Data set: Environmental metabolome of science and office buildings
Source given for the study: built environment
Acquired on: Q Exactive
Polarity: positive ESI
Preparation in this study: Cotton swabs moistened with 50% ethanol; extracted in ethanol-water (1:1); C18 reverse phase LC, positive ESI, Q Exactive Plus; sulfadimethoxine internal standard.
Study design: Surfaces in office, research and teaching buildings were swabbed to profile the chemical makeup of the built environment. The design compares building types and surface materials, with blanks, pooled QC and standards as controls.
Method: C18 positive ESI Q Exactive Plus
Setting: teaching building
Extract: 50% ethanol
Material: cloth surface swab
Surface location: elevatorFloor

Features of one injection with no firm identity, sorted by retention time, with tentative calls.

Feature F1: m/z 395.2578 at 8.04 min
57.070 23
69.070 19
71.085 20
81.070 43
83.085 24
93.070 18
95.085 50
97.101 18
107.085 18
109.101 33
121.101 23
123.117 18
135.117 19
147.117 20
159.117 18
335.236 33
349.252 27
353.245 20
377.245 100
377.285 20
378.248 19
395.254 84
Neutral losses: CH2O2 to 349.252, C2H4O2 to 335.236. Small ions: 159.117 C12H15+, 147.117 C11H15+, 135.117 C10H15+, 123.117 C9H15+, 121.101 C9H13+, 109.101 C8H13+, 107.085 C8H11+, 97.101 C7H13+, 95.085 C7H11+, 93.070 C7H9+, 83.085 C6H11+, 81.070 C6H9+, 71.085 C5H11+, 69.070 C5H9+, 57.070 C4H9+. No formula scored well. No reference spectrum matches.

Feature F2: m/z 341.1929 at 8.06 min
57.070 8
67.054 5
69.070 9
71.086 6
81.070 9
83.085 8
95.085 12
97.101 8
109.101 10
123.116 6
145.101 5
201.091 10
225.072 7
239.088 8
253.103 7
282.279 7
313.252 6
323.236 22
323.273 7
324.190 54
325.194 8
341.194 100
Tentative composition C16H30NaO6+. Confidence 0.69.
Peaks: 57.070 = C4H9+; 67.054 = C5H7+; 69.070 = C5H9+; 71.086 = C5H11+; 81.070 = C6H9+; 83.085 = C6H11+; 95.085 = C7H11+; 97.101 = C7H13+; 109.101 = C8H13+; 123.116 = C9H15+; 145.101 = C11H13+; 225.072 = C9H14NaO5+; 239.088 = C10H16NaO5+; 341.194 = C16H30NaO6+ (precursor)

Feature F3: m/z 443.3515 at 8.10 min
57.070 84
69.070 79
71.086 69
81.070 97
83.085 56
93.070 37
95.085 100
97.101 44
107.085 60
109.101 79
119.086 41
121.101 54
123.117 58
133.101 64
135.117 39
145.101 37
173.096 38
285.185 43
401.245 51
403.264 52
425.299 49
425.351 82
Tentative formulas, best first: C29H47O3+ 0.71. Assuming C29H47O3+: main product ions: 285.185 C19H25O2+, 173.096 C12H13O+, 145.101 C11H13+, 135.117 C10H15+, 133.101 C10H13+, 123.117 C9H15+, 121.101 C9H13+, 119.086 C9H11+, 109.101 C8H13+, 107.085 C8H11+, 97.101 C7H13+, 95.085 C7H11+, 93.070 C7H9+, 83.085 C6H11+, 81.070 C6H9+, 71.086 C5H11+, 69.070 C5H9+, 57.070 C4H9+. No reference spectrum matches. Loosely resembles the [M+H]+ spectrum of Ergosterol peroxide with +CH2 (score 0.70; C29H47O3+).

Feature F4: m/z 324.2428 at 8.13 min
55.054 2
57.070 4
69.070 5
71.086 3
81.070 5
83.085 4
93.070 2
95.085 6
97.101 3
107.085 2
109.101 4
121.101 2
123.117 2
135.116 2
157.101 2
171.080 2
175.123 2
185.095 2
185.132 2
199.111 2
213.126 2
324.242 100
Small ions: 157.101 C12H13+, 135.116 C10H15+, 123.117 C9H15+, 121.101 C9H13+, 109.101 C8H13+, 107.085 C8H11+, 97.101 C7H13+, 95.085 C7H11+, 93.070 C7H9+, 83.085 C6H11+, 81.070 C6H9+, 71.086 C5H11+, 69.070 C5H9+, 57.070 C4H9+, 55.054 C4H7+. Tentative formulas, best first: C21H30N3+ 0.36. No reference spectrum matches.

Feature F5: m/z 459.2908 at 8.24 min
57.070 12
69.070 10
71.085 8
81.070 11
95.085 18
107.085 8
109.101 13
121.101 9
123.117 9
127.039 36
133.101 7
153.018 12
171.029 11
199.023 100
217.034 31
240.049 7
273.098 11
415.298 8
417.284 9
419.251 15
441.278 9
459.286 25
Small ions: 171.029 C7H7O5+, 133.101 C10H13+, 127.039 C6H7O3+, 123.117 C9H15+, 121.101 C9H13+, 109.101 C8H13+, 107.085 C8H11+, 95.085 C7H11+, 81.070 C6H9+, 71.085 C5H11+, 69.070 C5H9+, 57.070 C4H9+. No formula scored well. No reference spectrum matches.

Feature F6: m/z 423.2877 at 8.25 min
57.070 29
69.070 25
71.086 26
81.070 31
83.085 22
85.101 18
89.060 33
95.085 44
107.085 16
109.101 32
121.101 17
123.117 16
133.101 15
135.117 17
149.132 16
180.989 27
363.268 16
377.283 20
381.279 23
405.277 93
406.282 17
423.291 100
Neutral losses: H2O to 405.277, CH2O2 to 377.283, C2H4O2 to 363.268. Small ions: 149.132 C11H17+, 135.117 C10H15+, 133.101 C10H13+, 123.117 C9H15+, 121.101 C9H13+, 109.101 C8H13+, 107.085 C8H11+, 95.085 C7H11+, 89.060 C4H9O2+, 85.101 C6H13+, 83.085 C6H11+, 81.070 C6H9+, 71.086 C5H11+, 69.070 C5H9+, 57.070 C4H9+. Possible markers: 89.060 (polyethylene glycol unit). Tentative formulas, best first: C21H44O6P+ 0.32. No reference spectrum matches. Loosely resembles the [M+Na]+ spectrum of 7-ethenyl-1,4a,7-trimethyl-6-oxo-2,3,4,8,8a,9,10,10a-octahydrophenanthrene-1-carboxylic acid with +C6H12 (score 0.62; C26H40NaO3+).

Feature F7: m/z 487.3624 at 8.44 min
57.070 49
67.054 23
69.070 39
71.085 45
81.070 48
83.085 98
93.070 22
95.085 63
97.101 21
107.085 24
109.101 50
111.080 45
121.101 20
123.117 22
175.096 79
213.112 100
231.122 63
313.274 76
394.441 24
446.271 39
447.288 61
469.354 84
Tentative composition C27H51O7+.
Peaks: 57.070 = C4H9+; 67.054 = C5H7+; 69.070 = C5H9+; 71.085 = C5H11+; 81.070 = C6H9+; 83.085 = C6H11+; 93.070 = C7H9+; 95.085 = C7H11+; 97.101 = C7H13+; 107.085 = C8H11+; 109.101 = C8H13+; 111.080 = C7H11O+; 121.101 = C9H13+; 123.117 = C9H15+; 175.096 = C8H15O4+; 213.112 = C11H17O4+; 231.122 = C11H19O5+; 313.274 = C19H37O3+

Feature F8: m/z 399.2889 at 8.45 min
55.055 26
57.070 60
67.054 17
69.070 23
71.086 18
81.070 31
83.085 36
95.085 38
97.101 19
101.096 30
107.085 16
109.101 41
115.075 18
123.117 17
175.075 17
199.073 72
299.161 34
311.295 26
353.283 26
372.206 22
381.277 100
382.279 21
Neutral losses: CH2O2 to 353.283. Small ions: 123.117 C9H15+, 115.075 C6H11O2+, 109.101 C8H13+, 107.085 C8H11+, 101.096 C6H13O+, 97.101 C7H13+, 95.085 C7H11+, 83.085 C6H11+, 81.070 C6H9+, 71.086 C5H11+, 69.070 C5H9+, 67.054 C5H7+, 57.070 C4H9+, 55.055 C4H7+. No formula scored well. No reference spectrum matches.

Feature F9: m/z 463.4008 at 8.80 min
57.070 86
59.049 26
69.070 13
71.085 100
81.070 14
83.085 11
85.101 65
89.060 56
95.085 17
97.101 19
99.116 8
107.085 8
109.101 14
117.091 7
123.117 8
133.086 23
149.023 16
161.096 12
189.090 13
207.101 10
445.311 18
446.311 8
Tentative composition C26H55O6+. Confidence 0.56.
Peaks: 57.070 = C4H9+; 59.049 = C3H7O+; 69.070 = C5H9+; 71.085 = C5H11+; 81.070 = C6H9+; 83.085 = C6H11+; 85.101 = C6H13+; 95.085 = C7H11+; 97.101 = C7H13+; 99.116 = C7H15+; 107.085 = C8H11+; 109.101 = C8H13+; 117.091 = C6H13O2+; 123.117 = C9H15+; 161.096 = C11H13O+
Chance of each structure for C26H54O6 [M+H]+: CCCCCCCCCCCCCOCC(C)OCC(C)OCC(C)OCCOCCO (0.40); not listed (0.60)

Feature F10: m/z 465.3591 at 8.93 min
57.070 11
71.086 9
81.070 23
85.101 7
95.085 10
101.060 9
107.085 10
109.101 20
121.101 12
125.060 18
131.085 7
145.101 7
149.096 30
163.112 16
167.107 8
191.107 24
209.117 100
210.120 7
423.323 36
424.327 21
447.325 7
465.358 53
Small ions: 167.107 C10H15O2+, 163.112 C11H15O+, 149.096 C10H13O+, 145.101 C11H13+, 131.085 C10H11+, 125.060 C7H9O2+, 121.101 C9H13+, 109.101 C8H13+, 107.085 C8H11+, 101.060 C5H9O2+, 95.085 C7H11+, 85.101 C6H13+, 81.070 C6H9+, 71.086 C5H11+, 57.070 C4H9+. No formula scored well. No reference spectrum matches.

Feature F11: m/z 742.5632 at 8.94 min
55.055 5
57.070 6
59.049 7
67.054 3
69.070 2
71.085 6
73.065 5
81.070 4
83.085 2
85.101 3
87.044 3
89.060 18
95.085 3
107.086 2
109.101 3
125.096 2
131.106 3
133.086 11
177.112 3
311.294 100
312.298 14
[M+NH4]+ of C38H76O12; a weak lead is CCCCCCCCCCCCCCCCCC(=O)OCCOCCOCCOCCOCCOCCOCCOCCOCCOCCO or something close to it. Confidence 0.65.
Peaks: 55.055 = C4H7+; 57.070 = C4H9+; 59.049 = C3H7O+; 71.085 = C5H11+; 73.065 = C4H9O+; 89.060 = C4H9O2+; 133.086 = C6H13O3+; 311.294 = C20H39O2+
Chance of each structure for C38H76O12 [M+NH4]+: CCCCCCCCCCCCCCCCCC(=O)OCCOCCOCCOCCOCCOCCOCCOCCOCCOCCO (0.65); not listed (0.35)

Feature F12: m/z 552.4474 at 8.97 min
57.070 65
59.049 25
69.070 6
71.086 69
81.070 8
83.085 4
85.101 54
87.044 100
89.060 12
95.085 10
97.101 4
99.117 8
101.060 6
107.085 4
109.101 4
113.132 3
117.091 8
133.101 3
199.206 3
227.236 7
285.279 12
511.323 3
Small ions: 117.091 C6H13O2+, 101.060 C5H9O2+, 99.117 C7H15+, 95.085 C7H11+, 89.060 C4H9O2+, 87.044 C4H7O2+, 85.101 C6H13+, 81.070 C6H9+, 71.086 C5H11+, 69.070 C5H9+, 59.049 C3H7O+, 57.070 C4H9+. No formula scored well. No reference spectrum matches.

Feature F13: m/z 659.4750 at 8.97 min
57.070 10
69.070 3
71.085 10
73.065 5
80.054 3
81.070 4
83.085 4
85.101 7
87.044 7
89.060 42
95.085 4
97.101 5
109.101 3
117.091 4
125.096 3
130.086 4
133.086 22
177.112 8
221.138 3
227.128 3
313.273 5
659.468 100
Small ions: 133.086 C6H13O3+, 130.086 C6H12NO2+, 125.096 C8H13O+, 117.091 C6H13O2+, 109.101 C8H13+, 97.101 C7H13+, 95.085 C7H11+, 89.060 C4H9O2+, 87.044 C4H7O2+, 85.101 C6H13+, 83.085 C6H11+, 81.070 C6H9+, 73.065 C4H9O+, 71.085 C5H11+, 69.070 C5H9+, 57.070 C4H9+. Possible markers: 133.086 (polyethylene glycol unit), 89.060 (polyethylene glycol unit). Tentative formulas, best first: C35H68N2O7P+ 0.09. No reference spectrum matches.

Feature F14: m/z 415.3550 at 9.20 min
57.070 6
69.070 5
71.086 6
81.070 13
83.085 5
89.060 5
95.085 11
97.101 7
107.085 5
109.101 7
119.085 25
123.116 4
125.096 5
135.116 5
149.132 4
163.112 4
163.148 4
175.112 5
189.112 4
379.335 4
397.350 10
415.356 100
Ion C28H47O2+, likely [M+H]+ of C28H46O2; structure open. Confidence 0.83.
Peaks: 57.070 = C4H9+; 69.070 = C5H9+; 71.086 = C5H11+; 81.070 = C6H9+; 83.085 = C6H11+; 95.085 = C7H11+; 97.101 = C7H13+; 107.085 = C8H11+; 109.101 = C8H13+; 119.085 = C9H11+; 123.116 = C9H15+; 125.096 = C8H13O+; 135.116 = C10H15+; 149.132 = C11H17+; 163.112 = C11H15O+; 163.148 = C12H19+; 175.112 = C12H15O+; 379.335 = C28H43+ loss of 2 H2O; 415.356 = C28H47O2+ (precursor)
Chance of each structure for C28H46O2 [M+H]+: 7-Ketocampesterol, CC(C)C(C)CCC(C)C1CCC2C3C(=O)C=C4CC(O)CCC4(C)C3CCC12C (0.12); CC(C)C(C)CCC(C)C1CCC2C3C(C=O)=C4CC(O)CCC4(C)C3CCC12C (0.10); 5a-Campestan-3,6-dion, CC(C)C(C)CCC(C)C1CCC2C3CC(=O)C4CC(=O)CCC4(C)C3CCC12C (0.04); CCC(CCCC1CCC2C3C(=O)C=C4CC(O)CCC4(C)C3CCC12C)C(C)C (0.04); CC(CCCC(C)(C)C)C1CCC2C3C(=O)C=C4CC(O)CCC4(C)C3CCC12C (0.03); not listed (0.67)

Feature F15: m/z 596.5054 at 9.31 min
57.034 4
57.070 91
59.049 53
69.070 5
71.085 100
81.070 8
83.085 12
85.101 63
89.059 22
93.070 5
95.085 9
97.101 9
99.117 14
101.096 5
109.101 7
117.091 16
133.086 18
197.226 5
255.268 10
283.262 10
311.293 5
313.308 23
Small ions: 133.086 C6H13O3+, 117.091 C6H13O2+, 109.101 C8H13+, 99.117 C7H15+, 97.101 C7H13+, 95.085 C7H11+, 89.059 C4H9O2+, 85.101 C6H13+, 83.085 C6H11+, 81.070 C6H9+, 71.085 C5H11+, 69.070 C5H9+, 59.049 C3H7O+, 57.070 C4H9+. Possible markers: 133.086 (polyethylene glycol unit), 89.059 (polyethylene glycol unit). No formula scored well. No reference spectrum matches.

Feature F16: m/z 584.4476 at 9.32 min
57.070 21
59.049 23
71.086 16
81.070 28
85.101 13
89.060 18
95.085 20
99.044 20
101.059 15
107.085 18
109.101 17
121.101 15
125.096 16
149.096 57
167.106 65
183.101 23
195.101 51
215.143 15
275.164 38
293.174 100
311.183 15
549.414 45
Small ions: 149.096 C10H13O+, 125.096 C8H13O+, 121.101 C9H13+, 109.101 C8H13+, 107.085 C8H11+, 101.059 C5H9O2+, 99.044 C5H7O2+, 95.085 C7H11+, 89.060 C4H9O2+, 85.101 C6H13+, 81.070 C6H9+, 71.086 C5H11+, 59.049 C3H7O+, 57.070 C4H9+. Possible markers: 89.060 (polyethylene glycol unit). No formula scored well. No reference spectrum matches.

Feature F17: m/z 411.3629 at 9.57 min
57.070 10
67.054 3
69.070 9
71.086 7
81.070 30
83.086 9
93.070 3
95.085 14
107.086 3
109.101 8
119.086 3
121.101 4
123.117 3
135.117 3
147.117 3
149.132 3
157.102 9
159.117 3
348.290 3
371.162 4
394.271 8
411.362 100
Tentative composition C29H47O+. Confidence 0.69.
Peaks: 57.070 = C4H9+; 67.054 = C5H7+; 69.070 = C5H9+; 71.086 = C5H11+; 81.070 = C6H9+; 83.086 = C6H11+; 93.070 = C7H9+; 95.085 = C7H11+; 107.086 = C8H11+; 109.101 = C8H13+; 119.086 = C9H11+; 121.101 = C9H13+; 123.117 = C9H15+; 135.117 = C10H15+; 147.117 = C11H15+; 149.132 = C11H17+; 157.102 = C12H13+; 159.117 = C12H15+; 411.362 = C29H47O+ (precursor)
Chance of each structure for C29H46O [M+H]+: 4,4-Dimethylcholesta-8,14,24-trienol, CC(C)=CCCC(C)C1CC=C2C3=C(CCC21C)C1(C)CCC(O)C(C)(C)C1CC3 (0.24); CCC(C=CC(C)C1CCC2C3CC(=O)C45CC4CCC5(C)C3CCC12C)C(C)C (0.05); CCCC(C)=CCCC(C)C1CC=C2C3=C(CCC21C)C1(C)CCC(O)CC1CC3 (0.03); not listed (0.68)

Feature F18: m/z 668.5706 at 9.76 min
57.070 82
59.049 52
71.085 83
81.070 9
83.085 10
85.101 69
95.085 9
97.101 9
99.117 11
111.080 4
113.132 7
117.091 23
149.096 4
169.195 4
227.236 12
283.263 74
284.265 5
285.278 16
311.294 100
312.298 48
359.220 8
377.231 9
Small ions: 117.091 C6H13O2+, 113.132 C8H17+, 99.117 C7H15+, 97.101 C7H13+, 95.085 C7H11+, 85.101 C6H13+, 83.085 C6H11+, 81.070 C6H9+, 71.085 C5H11+, 59.049 C3H7O+, 57.070 C4H9+. No formula scored well. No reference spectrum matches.

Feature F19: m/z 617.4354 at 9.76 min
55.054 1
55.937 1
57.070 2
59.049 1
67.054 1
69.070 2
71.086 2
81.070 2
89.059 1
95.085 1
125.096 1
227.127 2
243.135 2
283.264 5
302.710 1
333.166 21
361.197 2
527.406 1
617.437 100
Small ions: 125.096 C8H13O+, 95.085 C7H11+, 81.070 C6H9+, 71.086 C5H11+, 69.070 C5H9+, 59.049 C3H7O+, 57.070 C4H9+, 55.054 C4H7+. Tentative formulas, best first: C32H61N2O9+ 0.11. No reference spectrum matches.

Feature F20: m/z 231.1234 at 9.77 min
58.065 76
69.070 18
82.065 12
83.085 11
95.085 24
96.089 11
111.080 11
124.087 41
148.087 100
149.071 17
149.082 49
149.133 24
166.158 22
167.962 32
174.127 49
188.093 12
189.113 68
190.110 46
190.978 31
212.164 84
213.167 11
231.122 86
Tentative composition C12H15N4O+. The call may need more than this one scan. Confidence 0.68.
Peaks: 58.065 = C3H8N+; 69.070 = C5H9+; 82.065 = C5H8N+; 83.085 = C6H11+; 95.085 = C7H11+; 111.080 = C7H11O+; 124.087 = C6H10N3+; 148.087 = C8H10N3+ loss of C4H5NO; 149.071 = C8H9N2O+ loss of C4H6N2; 149.082 = C7H9N4+ loss of C5H6O; 189.113 = C10H13N4+ loss of C2H2O; 190.110 = C11H14N2O+•; 231.122 = C12H15N4O+ (precursor)

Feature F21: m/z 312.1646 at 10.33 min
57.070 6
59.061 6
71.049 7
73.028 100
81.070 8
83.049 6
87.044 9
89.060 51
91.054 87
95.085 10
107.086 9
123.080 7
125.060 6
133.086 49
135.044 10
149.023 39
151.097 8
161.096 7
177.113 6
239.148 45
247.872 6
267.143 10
Tentative formulas, best first: C12H26NO8+ 0.87. The first would be C12H22O8 as [M+NH4]+. Assuming C12H26NO8+: main product ions: 267.143 C11H23O7+, 239.148 C10H23O6+, 161.096 C11H13O+, 151.097 C6H15O4+, 149.023 C8H5O3+, 135.044 C8H7O2+, 133.086 C6H13O3+, 125.060 C7H9O2+, 123.080 C8H11O+, 107.086 C8H11+, 95.085 C7H11+, 91.054 C7H7+, 89.060 C4H9O2+, 87.044 C4H7O2+, 83.049 C5H7O+, 81.070 C6H9+, 73.028 C3H5O2+, 71.049 C4H7O+, 57.070 C4H9+. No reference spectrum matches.

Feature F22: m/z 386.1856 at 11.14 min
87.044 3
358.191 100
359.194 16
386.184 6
Neutral losses: CO to 358.191. Tentative formulas, best first: C24H24N3O2+ 0.52. The first would be C24H23N3O2 as [M+H]+. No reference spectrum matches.

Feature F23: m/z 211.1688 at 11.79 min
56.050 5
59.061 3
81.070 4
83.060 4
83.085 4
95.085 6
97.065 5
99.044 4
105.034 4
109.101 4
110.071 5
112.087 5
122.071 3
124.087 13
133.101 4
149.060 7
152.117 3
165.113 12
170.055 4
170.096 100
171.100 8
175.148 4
Ion C13H23O2+, likely [M+H]+ of C13H22O2; structure open. Some main peaks are unassigned, so the spectrum may be mixed.
